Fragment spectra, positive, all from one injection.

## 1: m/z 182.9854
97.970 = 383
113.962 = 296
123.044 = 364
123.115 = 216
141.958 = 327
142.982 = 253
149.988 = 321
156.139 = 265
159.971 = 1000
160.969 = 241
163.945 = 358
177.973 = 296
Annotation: Reads as inorganic or metal-containing ion. This scan alone may not settle the call. Estimated probability 0.78. Retention time: 67 s.

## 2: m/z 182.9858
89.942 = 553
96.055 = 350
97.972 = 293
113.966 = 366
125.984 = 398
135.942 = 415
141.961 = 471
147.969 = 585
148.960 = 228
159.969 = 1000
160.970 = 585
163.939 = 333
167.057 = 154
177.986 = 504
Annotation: Reads as inorganic or metal-containing ion. This scan alone may not settle the call. Estimated probability 0.78. Retention time: 68 s.

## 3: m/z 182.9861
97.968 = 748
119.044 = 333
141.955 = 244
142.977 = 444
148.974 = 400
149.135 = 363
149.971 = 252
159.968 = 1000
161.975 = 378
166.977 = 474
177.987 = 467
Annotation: Reads as inorganic or metal-containing ion. This scan alone may not settle the call. Estimated probability 0.78. Retention time: 71 s.

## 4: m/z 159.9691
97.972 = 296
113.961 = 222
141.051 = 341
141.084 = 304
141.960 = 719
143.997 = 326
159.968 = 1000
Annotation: Ion formula probably C4H2NO4S+. This scan alone may not settle the call. Retention time: 86 s.

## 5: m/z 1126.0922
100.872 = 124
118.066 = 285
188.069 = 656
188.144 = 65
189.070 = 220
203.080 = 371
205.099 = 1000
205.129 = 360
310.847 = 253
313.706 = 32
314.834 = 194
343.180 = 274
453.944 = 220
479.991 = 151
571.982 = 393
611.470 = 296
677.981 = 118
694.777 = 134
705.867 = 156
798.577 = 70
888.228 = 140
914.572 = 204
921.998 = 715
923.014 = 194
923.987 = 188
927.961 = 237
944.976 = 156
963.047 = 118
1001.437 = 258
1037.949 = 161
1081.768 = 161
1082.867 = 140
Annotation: Mass differences fit C8H13NO5 to 923.014. Fragments with one fitting formula: 118.066 C8H8N+. No formula scored well. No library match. Retention time: 90 s.

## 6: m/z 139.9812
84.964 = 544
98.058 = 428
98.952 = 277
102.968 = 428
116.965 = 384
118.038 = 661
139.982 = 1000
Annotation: Reads as inorganic or metal-containing ion. This scan alone may not settle the call. Estimated probability 0.73. Retention time: 94 s.

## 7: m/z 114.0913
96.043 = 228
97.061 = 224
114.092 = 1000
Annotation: Ion formula probably C6H12NO+. Retention time: 94 s.

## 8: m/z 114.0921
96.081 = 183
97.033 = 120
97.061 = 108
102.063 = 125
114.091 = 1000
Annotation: Ion C6H12NO+, likely [M+H]+ of C6H11NO; structure open. Retention time: 96 s.

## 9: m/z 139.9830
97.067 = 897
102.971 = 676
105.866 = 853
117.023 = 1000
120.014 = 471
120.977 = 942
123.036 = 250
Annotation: Reads as inorganic or metal-containing ion. This scan alone may not settle the call. Estimated probability 0.73. Retention time: 103 s.

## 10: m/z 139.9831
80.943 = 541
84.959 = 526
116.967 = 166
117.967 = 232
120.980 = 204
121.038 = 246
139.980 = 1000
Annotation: Reads as inorganic or metal-containing ion. Estimated probability 0.80. Retention time: 105 s.

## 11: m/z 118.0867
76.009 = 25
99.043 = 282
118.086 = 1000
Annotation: Ion formula probably C5H12NO2+. This scan alone may not settle the call. Retention time: 110 s.

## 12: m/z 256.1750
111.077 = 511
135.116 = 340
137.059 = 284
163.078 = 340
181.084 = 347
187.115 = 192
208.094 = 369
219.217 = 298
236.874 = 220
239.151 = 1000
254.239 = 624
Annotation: Ion formula C10H26NO6+; adduct and structure open. This scan alone may not settle the call. Some main peaks are unassigned, so the spectrum may be mixed. Retention time: 111 s.

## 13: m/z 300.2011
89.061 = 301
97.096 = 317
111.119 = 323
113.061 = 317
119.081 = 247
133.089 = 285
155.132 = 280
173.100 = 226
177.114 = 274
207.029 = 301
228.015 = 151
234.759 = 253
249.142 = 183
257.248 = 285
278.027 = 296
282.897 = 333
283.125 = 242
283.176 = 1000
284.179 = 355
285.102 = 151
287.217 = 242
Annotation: Ion formula C12H30NO7+; adduct and structure open. This scan alone may not settle the call. Some main peaks are unassigned, so the spectrum may be mixed. Retention time: 120 s.

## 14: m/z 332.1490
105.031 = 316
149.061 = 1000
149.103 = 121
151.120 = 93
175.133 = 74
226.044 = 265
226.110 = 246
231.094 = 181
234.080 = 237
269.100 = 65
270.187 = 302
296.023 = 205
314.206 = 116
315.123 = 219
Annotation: Ion formula probably C18H22NO5+. This scan alone may not settle the call. Retention time: 122 s.

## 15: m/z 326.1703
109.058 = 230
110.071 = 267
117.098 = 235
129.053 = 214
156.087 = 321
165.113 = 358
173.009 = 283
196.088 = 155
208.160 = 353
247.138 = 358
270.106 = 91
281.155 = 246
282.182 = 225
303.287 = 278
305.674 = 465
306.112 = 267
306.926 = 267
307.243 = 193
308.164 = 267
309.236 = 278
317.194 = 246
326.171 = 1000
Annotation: Ion formula probably C15H24N3O5+. This scan alone may not settle the call. Some main peaks are unassigned, so the spectrum may be mixed. Retention time: 124 s.

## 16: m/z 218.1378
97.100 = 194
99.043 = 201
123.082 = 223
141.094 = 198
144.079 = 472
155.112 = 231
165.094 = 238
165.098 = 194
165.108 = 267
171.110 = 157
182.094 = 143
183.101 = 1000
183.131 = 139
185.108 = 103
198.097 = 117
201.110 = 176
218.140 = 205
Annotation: Ion formula C10H20NO4+; adduct and structure open. This scan alone may not settle the call. Retention time: 124 s.

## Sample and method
Organism or sample type: Homo sapiens
Mass spectrometer: maXis
Clinical group: healthy
Material: skin swab, Arm
Time: week 6.5
Treatment: common beauty products applied
Method: C18 positive ESI, maXis Q-TOF
Study: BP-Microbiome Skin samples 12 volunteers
